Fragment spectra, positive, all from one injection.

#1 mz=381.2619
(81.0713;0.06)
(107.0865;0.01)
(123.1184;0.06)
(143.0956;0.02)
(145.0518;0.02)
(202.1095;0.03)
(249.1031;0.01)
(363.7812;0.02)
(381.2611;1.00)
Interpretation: Ion formula probably C20H38NaO5+. Another ion of the same compound would help confirm this. Retention time: 3.7 min.

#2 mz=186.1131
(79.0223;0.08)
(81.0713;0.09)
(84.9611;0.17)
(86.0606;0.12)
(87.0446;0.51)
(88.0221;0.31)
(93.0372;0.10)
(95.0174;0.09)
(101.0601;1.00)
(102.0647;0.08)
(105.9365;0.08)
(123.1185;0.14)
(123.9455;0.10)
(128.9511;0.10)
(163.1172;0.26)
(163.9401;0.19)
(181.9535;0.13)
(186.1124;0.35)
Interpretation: Ion formula probably C9H16NO3+. Retention time: 3.5 min.
Peak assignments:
  86.0606: C4H8NO+ (loss of C5H8O2)
  87.0446: C4H7O2+ (loss of C5H9NO)
  101.0601: C5H9O2+ (loss of C4H7NO)
  186.1124: precursor

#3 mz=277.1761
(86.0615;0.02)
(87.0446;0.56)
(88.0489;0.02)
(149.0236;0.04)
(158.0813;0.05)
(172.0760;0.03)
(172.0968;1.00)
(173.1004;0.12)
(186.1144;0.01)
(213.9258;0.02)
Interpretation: Ion formula probably C12H25N2O5+. Retention time: 3.7 min.
Peak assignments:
  87.0446: C4H7O2+ (loss of C8H18N2O3)
  149.0236: C8H5O3+ (loss of C4H20N2O2)
  158.0813: C7H12NO3+ (loss of C5H13NO2)
  172.0968: C8H14NO3+ (loss of C4H11NO2)

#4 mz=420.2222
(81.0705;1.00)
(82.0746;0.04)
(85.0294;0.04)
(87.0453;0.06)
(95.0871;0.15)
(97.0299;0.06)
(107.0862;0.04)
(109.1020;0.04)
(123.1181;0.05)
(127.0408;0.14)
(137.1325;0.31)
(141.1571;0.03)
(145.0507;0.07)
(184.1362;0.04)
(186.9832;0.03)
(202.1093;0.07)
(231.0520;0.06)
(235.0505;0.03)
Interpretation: Ion C19H34NO9+, likely [M+NH4]+ of C19H30O9; structure open. Another ion of the same compound would help confirm this. Retention time: 3.7 min.
Peak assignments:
  81.0705: C6H9+
  85.0294: C4H5O2+
  87.0453: C4H7O2+
  123.1181: C9H15+
  137.1325: C10H17+
  145.0507: C6H9O4+

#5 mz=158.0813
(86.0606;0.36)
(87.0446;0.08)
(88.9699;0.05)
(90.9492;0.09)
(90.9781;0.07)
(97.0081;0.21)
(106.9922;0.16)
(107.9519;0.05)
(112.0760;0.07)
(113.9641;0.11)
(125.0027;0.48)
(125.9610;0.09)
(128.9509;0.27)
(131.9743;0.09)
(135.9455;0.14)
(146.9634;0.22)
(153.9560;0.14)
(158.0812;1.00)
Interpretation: Composition C7H12NO3+; not identified further. Another ion of the same compound would help confirm this. Much of the strong signal is not assigned to this ion. Retention time: 3.7 min.

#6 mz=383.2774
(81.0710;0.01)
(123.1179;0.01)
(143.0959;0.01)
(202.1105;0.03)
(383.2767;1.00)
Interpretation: Composition C20H40NaO5+; not identified further. Another ion of the same compound would help confirm this. Retention time: 3.5 min.

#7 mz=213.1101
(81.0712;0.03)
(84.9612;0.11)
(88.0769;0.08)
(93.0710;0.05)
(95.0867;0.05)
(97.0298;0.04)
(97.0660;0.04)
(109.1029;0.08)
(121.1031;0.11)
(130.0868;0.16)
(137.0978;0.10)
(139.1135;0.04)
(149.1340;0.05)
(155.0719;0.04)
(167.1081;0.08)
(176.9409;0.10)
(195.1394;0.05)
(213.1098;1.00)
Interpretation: Composition C9H18NaO4+; not identified further. Another ion of the same compound would help confirm this. Retention time: 3.4 min.

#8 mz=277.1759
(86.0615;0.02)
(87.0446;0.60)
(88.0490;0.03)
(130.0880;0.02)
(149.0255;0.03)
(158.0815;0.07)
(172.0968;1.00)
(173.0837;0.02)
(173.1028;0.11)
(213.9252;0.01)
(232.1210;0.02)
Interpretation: Ion formula probably C12H25N2O5+. Retention time: 3.5 min.
Peak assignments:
  87.0446: C4H7O2+ (loss of C8H18N2O3)
  158.0815: C7H12NO3+ (loss of C5H13NO2)
  172.0968: C8H14NO3+ (loss of C4H11NO2)

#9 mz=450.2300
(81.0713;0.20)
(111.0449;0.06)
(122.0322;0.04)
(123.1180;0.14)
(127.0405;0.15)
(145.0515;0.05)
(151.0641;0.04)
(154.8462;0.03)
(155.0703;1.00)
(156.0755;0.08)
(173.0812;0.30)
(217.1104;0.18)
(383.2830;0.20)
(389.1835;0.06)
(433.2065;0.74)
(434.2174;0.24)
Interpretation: Low-mass fragments fit 145.0515 C7H5N4+, 111.0449 C6H7O2+. No formula scored well. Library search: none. Retention time: 3.6 min.

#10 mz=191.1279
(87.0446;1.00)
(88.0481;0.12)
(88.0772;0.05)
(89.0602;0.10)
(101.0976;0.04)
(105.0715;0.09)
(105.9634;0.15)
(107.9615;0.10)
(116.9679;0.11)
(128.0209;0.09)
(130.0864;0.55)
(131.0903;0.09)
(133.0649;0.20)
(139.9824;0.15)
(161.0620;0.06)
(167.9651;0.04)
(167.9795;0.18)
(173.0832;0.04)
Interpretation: Ion C9H19O4+, likely [M+H]+ of C9H18O4; structure open. Much of the strong signal is not assigned to this ion. Retention time: 3.4 min.

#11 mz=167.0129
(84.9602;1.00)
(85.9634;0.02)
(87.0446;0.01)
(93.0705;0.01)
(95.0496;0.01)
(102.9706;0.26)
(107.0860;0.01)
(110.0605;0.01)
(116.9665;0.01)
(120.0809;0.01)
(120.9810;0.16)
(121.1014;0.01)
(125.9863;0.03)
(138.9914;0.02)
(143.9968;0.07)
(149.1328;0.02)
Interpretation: Likely inorganic or metal-containing ion. Retention time: 3.7 min.

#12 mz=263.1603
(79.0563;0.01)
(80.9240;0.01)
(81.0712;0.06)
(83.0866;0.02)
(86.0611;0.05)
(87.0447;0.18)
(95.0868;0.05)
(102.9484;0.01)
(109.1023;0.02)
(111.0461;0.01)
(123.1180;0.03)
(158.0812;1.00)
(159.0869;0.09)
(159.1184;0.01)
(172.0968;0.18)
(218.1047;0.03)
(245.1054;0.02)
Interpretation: Ion formula probably C11H23N2O5+. Retention time: 3.6 min.
Peak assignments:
  86.0611: C4H8NO+ (loss of C7H15NO4)
  87.0447: C4H7O2+ (loss of C7H16N2O3)
  95.0868: C7H11+ (loss of C4H12N2O5)
  158.0812: C7H12NO3+ (loss of C4H11NO2)
  172.0968: C8H14NO3+ (loss of C3H9NO2)
Possible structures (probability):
  6% NCCOCCOCCNC(=O)CCCC(=O)O as [M+H]+
  6% 2-(butanoylamino)-5-ethoxy-5-oxopentanoic acid, CCCC(=O)NC(CCC(=O)OCC)C(=O)O as [M+NH4]+
  88% not listed

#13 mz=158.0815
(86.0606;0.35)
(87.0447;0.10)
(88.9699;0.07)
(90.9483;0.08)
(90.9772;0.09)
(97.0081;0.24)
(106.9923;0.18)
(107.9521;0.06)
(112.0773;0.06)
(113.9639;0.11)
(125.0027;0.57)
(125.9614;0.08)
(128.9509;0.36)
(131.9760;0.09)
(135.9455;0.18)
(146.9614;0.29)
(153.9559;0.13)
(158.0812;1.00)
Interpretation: Composition C7H12NO3+; not identified further. Another ion of the same compound would help confirm this. Much of the strong signal is not assigned to this ion. Retention time: 3.5 min.

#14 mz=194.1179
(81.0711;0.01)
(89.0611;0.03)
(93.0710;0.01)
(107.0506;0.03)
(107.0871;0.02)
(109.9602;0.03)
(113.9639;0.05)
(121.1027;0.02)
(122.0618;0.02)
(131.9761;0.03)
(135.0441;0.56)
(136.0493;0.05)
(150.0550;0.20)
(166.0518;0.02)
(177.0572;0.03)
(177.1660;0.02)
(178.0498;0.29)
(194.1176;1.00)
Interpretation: Ion C11H16NO2+, likely [M+H]+ of C11H15NO2; structure open. Retention time: 3.8 min.
Peak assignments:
  135.0441: C8H7O2+ (loss of C3H9N)
  150.0550: C8H8NO2+ (loss of C3H8)
  194.1176: precursor

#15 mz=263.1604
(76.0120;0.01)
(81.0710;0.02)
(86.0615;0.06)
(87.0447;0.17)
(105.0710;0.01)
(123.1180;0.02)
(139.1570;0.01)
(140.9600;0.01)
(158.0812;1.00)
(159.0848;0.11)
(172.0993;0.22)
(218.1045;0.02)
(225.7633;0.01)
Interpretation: Ion formula probably C11H23N2O5+. Retention time: 3.5 min.
Peak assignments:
  87.0447: C4H7O2+ (loss of C7H16N2O3)
  158.0812: C7H12NO3+ (loss of C4H11NO2)
  172.0993: C11H12N2+•
Possible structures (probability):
  6% NCCOCCOCCNC(=O)CCCC(=O)O as [M+H]+
  6% 2-(butanoylamino)-5-ethoxy-5-oxopentanoic acid, CCCC(=O)NC(CCC(=O)OCC)C(=O)O as [M+NH4]+
  88% not listed

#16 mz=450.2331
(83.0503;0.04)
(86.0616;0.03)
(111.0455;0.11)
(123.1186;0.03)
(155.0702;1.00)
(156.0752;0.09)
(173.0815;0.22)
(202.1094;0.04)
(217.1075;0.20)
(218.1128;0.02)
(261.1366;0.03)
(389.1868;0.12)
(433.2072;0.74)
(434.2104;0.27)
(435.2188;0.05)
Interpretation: [M+NH4]+ of C20H32O10, probably 1,4,7,14,17,20-hexaoxacyclohexacosane-8,13,21,26-tetrone, O=C1CCCCC(=O)OCCOCCOC(=O)CCCCC(=O)OCCOCCO1. Retention time: 3.7 min.
Peak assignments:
  111.0455: C6H7O2+
  155.0702: C8H11O3+
  173.0815: C8H13O4+
  217.1075: C10H17O5+
  433.2072: C20H33O10+ (loss of NH3)
Possible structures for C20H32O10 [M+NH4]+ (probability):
  73% 1,4,7,14,17,20-hexaoxacyclohexacosane-8,13,21,26-tetrone, O=C1CCCCC(=O)OCCOCCOC(=O)CCCCC(=O)OCCOCCO1
  27% not listed

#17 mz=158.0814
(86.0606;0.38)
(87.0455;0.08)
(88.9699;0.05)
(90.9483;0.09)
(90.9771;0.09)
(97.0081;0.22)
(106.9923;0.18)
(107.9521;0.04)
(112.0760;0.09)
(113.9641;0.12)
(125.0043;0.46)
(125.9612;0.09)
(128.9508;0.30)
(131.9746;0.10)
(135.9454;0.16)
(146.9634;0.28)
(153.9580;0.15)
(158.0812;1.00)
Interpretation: Composition C7H12NO3+; not identified further. Another ion of the same compound would help confirm this. Much of the strong signal is not assigned to this ion. Retention time: 3.7 min.

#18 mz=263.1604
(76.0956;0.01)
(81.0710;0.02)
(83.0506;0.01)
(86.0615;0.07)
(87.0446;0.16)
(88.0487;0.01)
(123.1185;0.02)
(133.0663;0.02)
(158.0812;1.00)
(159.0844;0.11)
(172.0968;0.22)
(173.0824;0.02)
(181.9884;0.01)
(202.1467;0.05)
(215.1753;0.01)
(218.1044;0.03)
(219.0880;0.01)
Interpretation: Ion formula probably C11H23N2O5+. This scan alone may not settle the call. Retention time: 3.7 min.
Peak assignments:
  87.0446: C4H7O2+ (loss of C7H16N2O3)
  158.0812: C7H12NO3+ (loss of C4H11NO2)
  172.0968: C8H14NO3+ (loss of C3H9NO2)

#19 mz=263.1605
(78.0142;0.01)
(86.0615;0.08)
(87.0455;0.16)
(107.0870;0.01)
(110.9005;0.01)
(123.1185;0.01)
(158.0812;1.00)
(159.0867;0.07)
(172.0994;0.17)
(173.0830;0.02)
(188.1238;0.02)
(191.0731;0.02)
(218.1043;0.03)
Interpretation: Ion formula probably C11H23N2O5+. Another ion of the same compound would help confirm this. Retention time: 3.4 min.
Peak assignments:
  158.0812: C7H12NO3+ (loss of C4H11NO2)
  172.0994: C11H12N2+•

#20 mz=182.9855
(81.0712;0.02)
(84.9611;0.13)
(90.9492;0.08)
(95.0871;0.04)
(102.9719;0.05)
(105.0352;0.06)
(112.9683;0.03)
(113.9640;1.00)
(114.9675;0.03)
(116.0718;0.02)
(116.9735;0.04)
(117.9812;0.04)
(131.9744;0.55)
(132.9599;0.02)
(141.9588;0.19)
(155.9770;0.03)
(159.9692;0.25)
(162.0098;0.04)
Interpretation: Likely inorganic or metal-containing ion. Retention time: 3.5 min.

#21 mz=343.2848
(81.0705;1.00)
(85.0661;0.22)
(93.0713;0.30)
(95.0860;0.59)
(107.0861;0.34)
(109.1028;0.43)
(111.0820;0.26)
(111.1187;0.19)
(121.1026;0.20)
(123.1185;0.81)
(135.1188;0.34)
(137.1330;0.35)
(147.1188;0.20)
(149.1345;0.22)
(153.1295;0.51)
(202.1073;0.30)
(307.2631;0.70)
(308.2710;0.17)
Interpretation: Ion formula probably C20H39O4+. Another ion of the same compound would help confirm this. Retention time: 3.5 min.
Peak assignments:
  81.0705: C6H9+
  85.0661: C5H9O+
  95.0860: C7H11+
  107.0861: C8H11+
  121.1026: C9H13+
  137.1330: C10H17+
  307.2631: C20H35O2+ (loss of 2 H2O)

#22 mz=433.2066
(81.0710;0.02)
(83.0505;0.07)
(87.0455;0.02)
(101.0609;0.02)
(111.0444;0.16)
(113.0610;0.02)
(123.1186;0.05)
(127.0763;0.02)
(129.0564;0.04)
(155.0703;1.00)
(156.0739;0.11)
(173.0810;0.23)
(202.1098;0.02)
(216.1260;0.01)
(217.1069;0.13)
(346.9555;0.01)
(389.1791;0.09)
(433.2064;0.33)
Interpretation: Tentatively 1,4,7,14,17,20-hexaoxacyclohexacosane-8,13,21,26-tetrone, O=C1CCCCC(=O)OCCOCCOC(=O)CCCCC(=O)OCCOCCO1 (C20H32O10, [M+H]+). Retention time: 3.6 min.
Peak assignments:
  111.0444: C6H7O2+
  155.0703: C8H11O3+
  173.0810: C8H13O4+
  433.2064: precursor
Possible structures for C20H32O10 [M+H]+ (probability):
  66% 1,4,7,14,17,20-hexaoxacyclohexacosane-8,13,21,26-tetrone, O=C1CCCCC(=O)OCCOCCOC(=O)CCCCC(=O)OCCOCCO1
  34% not listed

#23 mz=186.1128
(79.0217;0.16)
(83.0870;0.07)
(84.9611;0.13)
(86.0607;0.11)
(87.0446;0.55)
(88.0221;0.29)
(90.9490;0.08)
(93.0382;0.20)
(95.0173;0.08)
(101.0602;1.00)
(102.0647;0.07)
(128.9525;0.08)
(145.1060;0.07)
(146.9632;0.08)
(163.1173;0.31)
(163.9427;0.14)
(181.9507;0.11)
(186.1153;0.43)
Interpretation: Ion formula probably C9H16NO3+. Retention time: 3.6 min.
Peak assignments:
  86.0607: C4H8NO+ (loss of C5H8O2)
  87.0446: C4H7O2+ (loss of C5H9NO)
  101.0602: C5H9O2+ (loss of C4H7NO)
  186.1153: precursor

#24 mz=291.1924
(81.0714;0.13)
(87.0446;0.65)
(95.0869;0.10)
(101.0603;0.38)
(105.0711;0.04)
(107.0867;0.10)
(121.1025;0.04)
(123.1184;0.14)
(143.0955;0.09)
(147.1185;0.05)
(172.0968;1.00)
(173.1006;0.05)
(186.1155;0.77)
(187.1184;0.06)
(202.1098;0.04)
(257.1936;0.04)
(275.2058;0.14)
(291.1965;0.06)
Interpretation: Low-mass fragments fit 101.0603 C5H9O2+, 87.0446 C4H7O2+. Formula candidates: C13H27N2O5+ (49% of fragment height). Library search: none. Retention time: 3.6 min.

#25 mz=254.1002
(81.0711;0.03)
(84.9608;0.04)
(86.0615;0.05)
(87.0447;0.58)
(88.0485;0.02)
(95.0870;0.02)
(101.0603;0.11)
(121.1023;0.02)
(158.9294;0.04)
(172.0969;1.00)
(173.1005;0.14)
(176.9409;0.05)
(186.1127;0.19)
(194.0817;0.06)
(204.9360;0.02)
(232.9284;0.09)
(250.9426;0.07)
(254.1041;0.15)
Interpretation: Tentatively 2-[acetyl(2-acetyloxyethyl)amino]ethyl acetate, CC(=O)OCCN(CCOC(C)=O)C(C)=O (C10H17NO5, [M+Na]+). Retention time: 3.4 min.
Peak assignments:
  87.0447: C4H7O2+ (loss of C6H10NNaO3)
  101.0603: C5H9O2+ (loss of C5H8NNaO3)
  172.0969: C8H14NO3+ (loss of C2H3NaO2)
  186.1127: C9H16NO3+ (loss of CHNaO2)
  194.0817: C10H12NO3+ (loss of H5NaO2)
Possible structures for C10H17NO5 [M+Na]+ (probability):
  63% 2-[acetyl(2-acetyloxyethyl)amino]ethyl acetate, CC(=O)OCCN(CCOC(C)=O)C(C)=O
  37% not listed

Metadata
Sample origin: Zea mays
Instrument: Q-Exactive
Study design: Untargeted LC-MS/MS metabolomics of maize plants, with healthy and infected groups and a set of tissue-type samples. The design appears to compare healthy with infected plants.
Method: Q-Exactive LC-MS/MS
Health: healthy
Dataset: 3D-Maize I
Tags: Maize, Metabolomics, LC-MS/MS
